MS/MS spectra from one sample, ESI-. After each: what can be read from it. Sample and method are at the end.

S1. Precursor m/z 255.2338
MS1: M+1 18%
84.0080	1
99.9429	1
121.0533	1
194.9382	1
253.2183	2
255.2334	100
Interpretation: Ion formula probably C16H31O2-. Retention time: 212 s. Energy setting: 24.

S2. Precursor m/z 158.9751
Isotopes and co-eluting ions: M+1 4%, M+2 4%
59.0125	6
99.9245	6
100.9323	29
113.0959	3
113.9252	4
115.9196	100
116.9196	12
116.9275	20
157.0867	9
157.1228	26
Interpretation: Likely inorganic or metal-containing ion. (p = 0.80). Retention time: 213 s. Energy setting: 24.

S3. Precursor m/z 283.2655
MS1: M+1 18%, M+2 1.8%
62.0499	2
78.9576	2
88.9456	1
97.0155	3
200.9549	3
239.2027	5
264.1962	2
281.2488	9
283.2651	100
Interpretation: Ion C18H35O2-, likely [M-H]- of C18H36O2; structure open. Retention time: 213 s. Energy setting: 24.

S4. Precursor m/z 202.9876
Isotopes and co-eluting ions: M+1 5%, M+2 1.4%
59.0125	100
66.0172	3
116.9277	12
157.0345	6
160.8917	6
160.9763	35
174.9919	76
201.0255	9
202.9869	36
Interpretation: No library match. Ranked ion formulas (unconfirmed): C3H9O6P2- (score 0.63, explains 65%); C5H4N2O5P- (score 0.11, explains 65%). Top candidate: [M-H]- of C3H10O6P2. Under C3H9O6P2-: fragment formulas: 174.9919 C2H9O5P2-, 160.9763 CH7O5P2-, 59.0125 C2H3O2-. Precursor loses CO to 174.9919, C2H2O to 160.9763. Retention time: 214 s. Energy setting: 24.

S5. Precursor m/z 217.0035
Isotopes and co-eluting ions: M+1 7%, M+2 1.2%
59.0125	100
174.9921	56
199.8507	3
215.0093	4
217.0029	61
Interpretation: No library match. Ranked ion formulas (unconfirmed): C4H11O6P2- (score 0.51, explains 74%); C5H5N4O4S- (score 0.45, explains 75%). Top candidate: [M-H]- of C4H12O6P2. Under C4H11O6P2-: fragment formulas: 174.9921 C2H9O5P2-, 59.0125 C2H3O2-. Precursor loses C2H2O to 174.9921. Retention time: 216 s. Energy setting: 24.

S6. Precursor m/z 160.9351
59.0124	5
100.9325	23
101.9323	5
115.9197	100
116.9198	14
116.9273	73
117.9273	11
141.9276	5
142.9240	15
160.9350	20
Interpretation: Likely inorganic or metal-containing ion. (p = 0.80). Retention time: 216 s. Energy setting: 24.

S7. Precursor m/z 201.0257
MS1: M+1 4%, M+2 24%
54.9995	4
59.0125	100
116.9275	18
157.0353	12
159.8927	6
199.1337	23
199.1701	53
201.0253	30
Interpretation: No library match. No confident formula. Precursor loses CO2 to 157.0353. Retention time: 217 s. Energy setting: 24.

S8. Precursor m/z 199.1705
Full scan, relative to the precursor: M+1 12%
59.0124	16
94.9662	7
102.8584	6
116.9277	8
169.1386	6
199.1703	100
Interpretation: Ion formula probably C12H23O2-. Retention time: 217 s. Energy setting: 24.

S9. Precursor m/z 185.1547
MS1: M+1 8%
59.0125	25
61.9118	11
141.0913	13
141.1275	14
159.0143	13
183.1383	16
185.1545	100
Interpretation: Ion formula probably C11H21O2-. A better scan would help confirm this. (p = 0.88). Retention time: 219 s. Energy setting: 24.
Assigned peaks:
  m/z 59.0125 C2H3O2- loss of C9H18
  m/z 141.0913 C8H13O2- loss of C3H8
  m/z 141.1275 C9H17O- loss of C2H4O
  m/z 185.1545 precursor

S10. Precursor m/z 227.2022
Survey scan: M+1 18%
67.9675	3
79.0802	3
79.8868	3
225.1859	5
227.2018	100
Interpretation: Ion formula probably C14H27O2-. Retention time: 221 s. Energy setting: 24.

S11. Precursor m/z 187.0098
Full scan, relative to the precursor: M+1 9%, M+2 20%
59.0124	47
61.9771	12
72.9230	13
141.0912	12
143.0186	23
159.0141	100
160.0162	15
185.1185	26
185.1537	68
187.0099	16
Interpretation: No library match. No confident formula. Precursor loses CO to 159.0141. Retention time: 221 s. Energy setting: 24.

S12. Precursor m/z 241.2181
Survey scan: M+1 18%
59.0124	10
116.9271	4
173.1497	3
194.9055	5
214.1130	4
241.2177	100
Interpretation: Ion formula probably C15H29O2-. A better scan would help confirm this. Retention time: 222 s. Energy setting: 24.

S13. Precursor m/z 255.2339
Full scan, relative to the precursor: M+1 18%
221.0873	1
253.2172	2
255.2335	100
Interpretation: Ion formula C16H31O2-; adduct and structure open. A better scan would help confirm this. Retention time: 222 s. Energy setting: 24.

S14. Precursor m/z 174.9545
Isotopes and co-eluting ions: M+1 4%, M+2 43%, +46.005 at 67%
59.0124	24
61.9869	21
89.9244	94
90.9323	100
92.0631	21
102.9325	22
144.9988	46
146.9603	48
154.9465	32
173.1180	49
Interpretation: Likely inorganic or metal-containing ion. (p = 0.80). Retention time: 222 s. Energy setting: 24.

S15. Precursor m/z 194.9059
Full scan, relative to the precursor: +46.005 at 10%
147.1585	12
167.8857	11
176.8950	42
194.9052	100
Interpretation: Likely inorganic or metal-containing ion. A better scan would help confirm this. (p = 0.78). Retention time: 223 s. Energy setting: 24.

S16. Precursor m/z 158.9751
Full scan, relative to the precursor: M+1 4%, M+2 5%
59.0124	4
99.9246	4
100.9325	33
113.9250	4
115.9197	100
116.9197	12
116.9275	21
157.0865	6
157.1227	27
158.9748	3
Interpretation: Likely inorganic or metal-containing ion. (p = 0.80). Retention time: 223 s. Energy setting: 24.

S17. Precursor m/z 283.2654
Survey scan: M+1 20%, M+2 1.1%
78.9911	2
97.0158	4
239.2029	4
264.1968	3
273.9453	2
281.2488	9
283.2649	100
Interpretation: Ion C18H35O2-, likely [M-H]- of C18H36O2; structure open. Retention time: 224 s. Energy setting: 24.

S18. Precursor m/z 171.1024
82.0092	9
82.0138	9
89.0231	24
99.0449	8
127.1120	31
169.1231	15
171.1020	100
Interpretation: Ion formula probably C9H15O3-. A better scan would help confirm this. (p = 0.89) The spectrum may be mixed. Retention time: 224 s. Energy setting: 24.
Assigned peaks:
  m/z 89.0231 C3H5O3- loss of C6H10
  m/z 99.0449 C5H7O2- loss of C4H8O
  m/z 127.1120 C8H15O- loss of CO2
  m/z 171.1020 precursor

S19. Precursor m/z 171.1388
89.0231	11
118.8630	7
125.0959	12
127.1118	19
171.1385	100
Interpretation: Ion formula C10H19O2-; adduct and structure open. A better scan would help confirm this. The spectrum may be mixed. Retention time: 224 s. Energy setting: 24.

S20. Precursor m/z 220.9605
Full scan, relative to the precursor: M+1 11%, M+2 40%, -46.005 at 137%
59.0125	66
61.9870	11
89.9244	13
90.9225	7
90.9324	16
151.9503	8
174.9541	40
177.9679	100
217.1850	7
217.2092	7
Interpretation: Likely inorganic or metal-containing ion. (p = 0.80). Retention time: 224 s. Energy setting: 24.

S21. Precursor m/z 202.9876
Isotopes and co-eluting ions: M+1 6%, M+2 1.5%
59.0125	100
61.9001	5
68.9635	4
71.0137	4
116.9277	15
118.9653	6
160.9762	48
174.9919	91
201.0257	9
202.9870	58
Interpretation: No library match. Ranked ion formulas (unconfirmed): C5H4N2O5P- (score 0.17, explains 70%). Precursor loses CO to 174.9919, C2H2O to 160.9762. Retention time: 224 s. Energy setting: 24.

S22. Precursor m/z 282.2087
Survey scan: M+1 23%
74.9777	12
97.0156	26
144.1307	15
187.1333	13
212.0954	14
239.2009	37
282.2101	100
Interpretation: Ion formula probably C16H28NO3-. A better scan would help confirm this. Retention time: 225 s. Energy setting: 24.

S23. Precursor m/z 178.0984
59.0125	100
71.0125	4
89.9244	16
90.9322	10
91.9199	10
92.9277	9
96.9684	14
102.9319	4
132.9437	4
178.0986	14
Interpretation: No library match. Ranked ion formulas (unconfirmed): C9H12N3O- (score 0.27, explains 34%). The spectrum may be mixed. Retention time: 226 s. Energy setting: 24.

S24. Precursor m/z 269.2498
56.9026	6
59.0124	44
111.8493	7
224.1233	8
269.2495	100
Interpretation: Ion formula C17H33O2-; adduct and structure open. A better scan would help confirm this. The spectrum may be mixed. Retention time: 227 s. Energy setting: 24.

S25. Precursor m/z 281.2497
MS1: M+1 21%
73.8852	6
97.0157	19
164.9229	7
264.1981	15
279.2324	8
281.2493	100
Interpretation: Ion formula probably C18H33O2-. Retention time: 228 s. Energy setting: 24.

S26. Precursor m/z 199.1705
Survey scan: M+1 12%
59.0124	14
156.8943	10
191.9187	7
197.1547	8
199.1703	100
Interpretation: Ion formula probably C12H23O2-. Retention time: 228 s. Energy setting: 24.

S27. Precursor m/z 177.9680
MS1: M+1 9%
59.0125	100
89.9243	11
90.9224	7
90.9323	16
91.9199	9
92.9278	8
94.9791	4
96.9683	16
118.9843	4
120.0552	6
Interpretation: Likely inorganic or metal-containing ion. (p = 0.80). Retention time: 229 s. Energy setting: 24.

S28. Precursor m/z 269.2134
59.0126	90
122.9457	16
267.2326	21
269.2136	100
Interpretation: Ion formula probably C16H29O3-. A better scan would help confirm this. (p = 0.69) The spectrum may be mixed. Retention time: 230 s. Energy setting: 24.
Assigned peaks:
  m/z 59.0126 C2H3O2-
  m/z 269.2136 precursor

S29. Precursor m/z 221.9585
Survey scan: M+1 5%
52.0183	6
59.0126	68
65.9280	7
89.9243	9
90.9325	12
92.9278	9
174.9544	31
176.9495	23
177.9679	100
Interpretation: Likely inorganic or metal-containing ion. (p = 0.80). Retention time: 231 s. Energy setting: 24.

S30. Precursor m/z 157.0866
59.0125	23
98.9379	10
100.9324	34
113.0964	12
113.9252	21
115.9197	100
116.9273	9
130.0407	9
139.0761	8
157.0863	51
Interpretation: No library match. No confident formula. The spectrum may be mixed. Retention time: 231 s. Energy setting: 24.

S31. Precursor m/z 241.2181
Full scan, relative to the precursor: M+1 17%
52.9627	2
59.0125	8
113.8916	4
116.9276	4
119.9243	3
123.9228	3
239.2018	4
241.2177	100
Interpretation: Ion formula probably C15H29O2-. A better scan would help confirm this. Retention time: 232 s. Energy setting: 24.

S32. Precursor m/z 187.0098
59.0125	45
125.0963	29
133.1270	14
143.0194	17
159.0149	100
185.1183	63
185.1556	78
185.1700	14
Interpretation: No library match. No confident formula. Precursor loses CO to 159.0149, CO2 to 143.0194. Retention time: 232 s. Energy setting: 24.

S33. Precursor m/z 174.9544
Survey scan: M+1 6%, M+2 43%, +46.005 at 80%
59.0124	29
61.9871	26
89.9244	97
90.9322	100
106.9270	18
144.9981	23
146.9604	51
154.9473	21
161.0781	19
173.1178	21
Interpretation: Likely inorganic or metal-containing ion. (p = 0.80). Retention time: 233 s. Energy setting: 24.

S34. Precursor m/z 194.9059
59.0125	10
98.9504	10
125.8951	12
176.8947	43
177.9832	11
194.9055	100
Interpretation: Likely inorganic or metal-containing ion. (p = 0.65). Retention time: 233 s. Energy setting: 24.

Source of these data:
Organism or sample type: Homo sapiens
Mass spectrometer: Thermo Q Exactive Orbitrap
Material: cultured cells
Strain: K562
Genotype: IFITM3 overexpression
This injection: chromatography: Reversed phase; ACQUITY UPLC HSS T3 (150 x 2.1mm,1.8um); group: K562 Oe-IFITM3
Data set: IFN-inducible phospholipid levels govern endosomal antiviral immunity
